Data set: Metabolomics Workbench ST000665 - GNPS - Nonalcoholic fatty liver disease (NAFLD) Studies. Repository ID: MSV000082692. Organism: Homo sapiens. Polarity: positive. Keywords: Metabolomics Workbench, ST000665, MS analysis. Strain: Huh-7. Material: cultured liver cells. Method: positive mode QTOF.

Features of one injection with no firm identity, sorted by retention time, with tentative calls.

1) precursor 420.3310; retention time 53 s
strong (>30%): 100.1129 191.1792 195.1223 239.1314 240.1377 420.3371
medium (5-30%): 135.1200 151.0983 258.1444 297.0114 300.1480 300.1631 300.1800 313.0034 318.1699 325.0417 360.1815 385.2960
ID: Losses from the precursor: H2O + NH3 to 385.2960. Fragments with one fitting formula: 100.1129 C6H14N+. No confident formula. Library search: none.

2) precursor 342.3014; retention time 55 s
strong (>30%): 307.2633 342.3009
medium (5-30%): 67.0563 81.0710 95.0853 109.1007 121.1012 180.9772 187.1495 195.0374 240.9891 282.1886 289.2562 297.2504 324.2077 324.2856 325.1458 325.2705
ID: Ion formula probably C20H40NO3+. Estimated probability 0.80.
Assigned peaks: 342.3009 = precursor; 307.2633 = C20H35O2+ (H2O + NH3 lost); 187.1495 = C14H19+; 121.1012 = C9H13+; 109.1007 = C8H13+; 95.0853 = C7H11+; 81.0710 = C6H9+

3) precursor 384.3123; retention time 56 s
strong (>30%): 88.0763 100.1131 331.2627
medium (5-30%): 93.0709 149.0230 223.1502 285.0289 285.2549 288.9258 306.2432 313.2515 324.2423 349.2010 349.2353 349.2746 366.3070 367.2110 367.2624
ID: Losses from the precursor: H2O + NH3 to 349.2746. Ranked ion formulas (unconfirmed): C22H42NO4+ (54% of fragment height). If right, neutral C22H41NO4, [M+H]+. If C22H42NO4+: main product ions: 349.2746 C22H37O3+, 331.2627 C22H35O2+, 313.2515 C22H33O+, 306.2432 C19H32NO2+, 100.1131 C6H14N+, 93.0709 C7H9+, 88.0763 C4H10NO+. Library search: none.

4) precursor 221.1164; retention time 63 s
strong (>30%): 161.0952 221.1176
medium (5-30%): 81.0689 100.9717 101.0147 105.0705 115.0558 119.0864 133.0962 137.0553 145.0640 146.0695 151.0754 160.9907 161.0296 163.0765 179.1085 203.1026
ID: Composition C13H17O3+; not identified further. This scan alone may not settle the call.

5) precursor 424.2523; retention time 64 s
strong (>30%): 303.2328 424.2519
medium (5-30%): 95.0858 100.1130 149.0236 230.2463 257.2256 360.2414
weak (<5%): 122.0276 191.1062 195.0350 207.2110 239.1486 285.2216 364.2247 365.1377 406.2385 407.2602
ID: Fragments with one fitting formula: 100.1130 C6H14N+, 95.0858 C7H11+. No confident formula. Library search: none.

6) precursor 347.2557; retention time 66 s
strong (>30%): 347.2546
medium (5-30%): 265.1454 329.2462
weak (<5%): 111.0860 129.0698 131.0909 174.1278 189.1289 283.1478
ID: Likely CC(CCC1C(C)(O)CCC2C(C)(C)CCCC21C)CC(=O)O (C20H36O3, [M+Na]+). Estimated probability 0.72.
Assigned peaks: 347.2546 = precursor; 329.2462 = C20H34NaO2+ (H2O lost); 189.1289 = C13H17O+; 129.0698 = C10H9+
Candidates for C20H36O3 [M+Na]+, with the chance of each: CC(CCC1C(C)(O)CCC2C(C)(C)CCCC21C)CC(=O)O 0.72; not listed 0.28

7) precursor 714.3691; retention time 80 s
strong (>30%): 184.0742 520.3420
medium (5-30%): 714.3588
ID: Ranked ion formulas (unconfirmed): C35H56NO14+ (100% of fragment height). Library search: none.

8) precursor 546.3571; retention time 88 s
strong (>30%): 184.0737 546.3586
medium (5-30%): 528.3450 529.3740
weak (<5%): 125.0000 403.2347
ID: Likely formula C28H52NO7P ([M+H]+, ion C28H53NO7P+). Estimated probability 0.79.
Assigned peaks: 546.3586 = precursor; 528.3450 = C28H51NO6P+ (H2O lost); 184.0737 = C5H15NO4P+; 125.0000 = C2H6O4P+

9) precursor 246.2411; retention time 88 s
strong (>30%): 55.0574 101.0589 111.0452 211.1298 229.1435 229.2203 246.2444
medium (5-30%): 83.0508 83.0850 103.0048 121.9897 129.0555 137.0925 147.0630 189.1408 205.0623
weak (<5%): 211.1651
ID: No confident formula. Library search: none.

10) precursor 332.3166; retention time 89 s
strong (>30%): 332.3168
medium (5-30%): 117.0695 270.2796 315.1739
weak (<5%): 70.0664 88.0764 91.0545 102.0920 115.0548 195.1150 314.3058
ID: Fragments with one fitting formula: 115.0548 C9H7+, 91.0545 C7H7+, 88.0764 C4H10NO+, 70.0664 C4H8N+. No confident formula. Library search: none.

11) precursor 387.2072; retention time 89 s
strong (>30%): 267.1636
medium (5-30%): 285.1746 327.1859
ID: Losses from the precursor: C2H4O2 to 327.1859. Ranked ion formulas (unconfirmed): C16H37O6P2+ (88% of fragment height). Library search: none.

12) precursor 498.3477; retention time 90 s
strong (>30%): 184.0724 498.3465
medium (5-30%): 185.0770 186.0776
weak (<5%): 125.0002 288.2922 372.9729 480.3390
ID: Ion formula probably C24H51NO7P+. What was isolated is the M+2 isotope of that ion. Estimated probability 0.62.

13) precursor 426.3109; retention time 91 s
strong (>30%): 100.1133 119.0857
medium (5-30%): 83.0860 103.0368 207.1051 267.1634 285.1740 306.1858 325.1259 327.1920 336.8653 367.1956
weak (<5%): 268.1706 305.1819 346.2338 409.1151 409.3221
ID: Fragments with one fitting formula: 119.0857 C9H11+, 100.1133 C6H14N+, 83.0860 C6H11+. Ranked ion formulas (unconfirmed): C26H40N3O2+ (55% of fragment height). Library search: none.

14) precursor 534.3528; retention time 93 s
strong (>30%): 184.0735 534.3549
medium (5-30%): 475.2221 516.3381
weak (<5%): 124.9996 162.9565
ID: No confident formula. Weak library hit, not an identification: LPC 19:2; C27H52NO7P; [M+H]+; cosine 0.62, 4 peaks.

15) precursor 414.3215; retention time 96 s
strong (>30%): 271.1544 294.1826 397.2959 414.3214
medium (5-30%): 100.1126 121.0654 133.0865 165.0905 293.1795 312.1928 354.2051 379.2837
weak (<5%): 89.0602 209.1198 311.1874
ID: Likely formula C23H40O5 ([M+NH4]+, ion C23H44NO5+). Estimated probability 0.98.
Assigned peaks: 414.3214 = precursor; 397.2959 = C23H41O5+ (NH3 lost); 379.2837 = C23H39O4+ (H2O + NH3 lost); 312.1928 = C17H28O5+•; 271.1544 = C14H23O5+; 165.0905 = C10H13O2+; 121.0654 = C8H9O+
Candidates for C23H40O5 [M+NH4]+, with the chance of each: CCCCCCC(C)(C)c1ccc(OCCOCCOCCOCCO)cc1 0.08; nonoxynol 4, CCCCCCCCCc1ccc(OCCOCCOCCOCCO)cc1 0.06; not listed 0.86

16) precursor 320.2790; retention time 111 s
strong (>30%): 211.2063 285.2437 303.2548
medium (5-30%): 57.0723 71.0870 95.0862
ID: Likely the lipid MG 14:0 (C17H34O4, [M+NH4]+). Estimated probability 0.76.
Assigned peaks: 303.2548 = C17H35O4+ (NH3 lost); 285.2437 = C17H33O3+ (H2O + NH3 lost); 211.2063 = C14H27O+; 95.0862 = C7H11+

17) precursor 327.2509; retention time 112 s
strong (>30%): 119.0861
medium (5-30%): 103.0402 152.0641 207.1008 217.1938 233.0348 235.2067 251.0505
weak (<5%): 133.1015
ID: Ion formula probably C19H35O4+. This scan alone may not settle the call. Estimated probability 0.71.
Assigned peaks: 235.2067 = C16H27O+ (C3H8O3 lost); 133.1015 = C10H13+; 119.0861 = C9H11+; 103.0402 = C4H7O3+

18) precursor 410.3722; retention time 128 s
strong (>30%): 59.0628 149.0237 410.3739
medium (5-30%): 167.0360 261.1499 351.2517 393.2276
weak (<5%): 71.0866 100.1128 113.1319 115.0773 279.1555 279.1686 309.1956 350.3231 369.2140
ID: Fragments with one fitting formula: 113.1319 C8H17+, 100.1128 C6H14N+, 71.0866 C5H11+. No confident formula. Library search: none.

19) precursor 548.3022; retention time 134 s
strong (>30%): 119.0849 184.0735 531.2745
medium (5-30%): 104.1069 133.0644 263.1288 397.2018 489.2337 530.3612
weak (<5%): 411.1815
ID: Fragments with one fitting formula: 104.1069 C5H14NO+. Ranked ion formulas (unconfirmed): C33H42NO6+ (80% of fragment height). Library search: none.

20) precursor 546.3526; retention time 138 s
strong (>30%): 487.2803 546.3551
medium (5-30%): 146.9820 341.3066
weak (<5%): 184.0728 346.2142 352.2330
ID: Likely the lipid LPC 18:0 (C26H54NO7P, [M+Na]+). Estimated probability 0.73.
Assigned peaks: 546.3551 = precursor; 487.2803 = C23H45NaO7P+ (C3H9N lost); 341.3066 = C21H41O3+; 146.9820 = C2H5NaO4P+

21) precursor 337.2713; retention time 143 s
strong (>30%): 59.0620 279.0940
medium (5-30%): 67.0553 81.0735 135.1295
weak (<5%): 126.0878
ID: Ion formula probably C21H37O3+. This scan alone may not settle the call.

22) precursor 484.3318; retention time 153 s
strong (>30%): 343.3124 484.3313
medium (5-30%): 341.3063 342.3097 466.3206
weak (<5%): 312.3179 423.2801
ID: Losses from the precursor: H2O to 466.3206, C2H8NO4P to 343.3124. No confident formula. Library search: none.

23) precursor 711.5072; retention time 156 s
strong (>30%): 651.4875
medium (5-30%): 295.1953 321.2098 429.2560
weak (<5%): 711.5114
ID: Losses from the precursor: C2H4O2 to 651.4875. Ranked ion formulas (unconfirmed): C37H77O8P2+ (100% of fragment height). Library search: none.

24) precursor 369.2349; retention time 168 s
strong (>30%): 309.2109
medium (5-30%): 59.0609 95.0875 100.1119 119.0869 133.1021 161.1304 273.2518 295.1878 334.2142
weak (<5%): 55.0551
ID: Fragments with one fitting formula: 133.1021 C10H13+, 119.0869 C9H11+, 100.1119 C6H14N+, 59.0609 C2H7N2+. No confident formula. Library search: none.

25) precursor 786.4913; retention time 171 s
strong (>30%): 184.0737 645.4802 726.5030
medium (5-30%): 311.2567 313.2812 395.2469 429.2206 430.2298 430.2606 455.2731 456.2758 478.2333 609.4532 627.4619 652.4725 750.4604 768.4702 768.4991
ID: Ion formula probably C41H73NO11P+.
